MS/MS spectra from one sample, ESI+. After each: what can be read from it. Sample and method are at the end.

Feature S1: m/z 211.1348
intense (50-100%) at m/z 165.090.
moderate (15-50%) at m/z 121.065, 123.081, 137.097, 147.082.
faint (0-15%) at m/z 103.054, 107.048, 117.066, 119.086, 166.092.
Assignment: Tentative composition C12H19O3+. Retention time: 3.5 min.
Peak formulas, by exact mass: m/z 165.090 C10H13O2+ loss of C2H6O; m/z 137.097 C9H13O+ loss of C3H6O2; m/z 123.081 C8H11O+ loss of C4H8O2; m/z 121.065 C8H9O+ loss of C4H10O2; m/z 119.086 C9H11+ loss of C3H8O3; m/z 107.048 C7H7O+; m/z 103.054 C8H7+

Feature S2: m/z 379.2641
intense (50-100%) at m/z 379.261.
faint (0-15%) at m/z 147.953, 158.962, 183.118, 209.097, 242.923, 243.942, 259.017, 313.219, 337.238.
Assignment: Tentative composition C24H36NaO2+. This ion alone may not settle the call. Retention time: 9.8 min.

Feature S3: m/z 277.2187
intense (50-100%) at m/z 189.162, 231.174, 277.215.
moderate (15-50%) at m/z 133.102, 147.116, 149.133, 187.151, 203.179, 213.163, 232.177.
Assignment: Tentative composition C18H29O2+. Retention time: 8.4 min.
Peak formulas, by exact mass: m/z 277.215 precursor; m/z 231.174 C16H23O+ loss of C2H6O; m/z 213.163 C16H21+ loss of C2H8O2; m/z 203.179 C15H23+ loss of C3H6O2; m/z 189.162 C14H21+ loss of C4H8O2; m/z 149.133 C11H17+; m/z 147.116 C11H15+; m/z 133.102 C10H13+

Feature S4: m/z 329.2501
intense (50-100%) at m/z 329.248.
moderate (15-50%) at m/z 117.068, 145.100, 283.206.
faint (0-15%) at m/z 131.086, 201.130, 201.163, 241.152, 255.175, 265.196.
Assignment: Tentative composition C22H33O2+. Retention time: 7.3 min.
Peak formulas, by exact mass: m/z 329.248 precursor; m/z 283.206 C20H27O+ loss of C2H6O; m/z 265.196 C20H25+ loss of C2H8O2; m/z 255.175 C18H23O+ loss of C4H10O; m/z 201.163 C15H21+; m/z 201.130 C14H17O+; m/z 145.100 C11H13+; m/z 131.086 C10H11+; m/z 117.068 C9H9+

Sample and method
Sample origin: Cyanobacteria
Acquired on: maXis
Preparation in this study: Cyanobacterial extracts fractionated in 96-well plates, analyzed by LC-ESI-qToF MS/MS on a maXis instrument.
Run details: method: LC-ESI-qToF MS/MS, maXis
Title: Cyanobacteria
Repository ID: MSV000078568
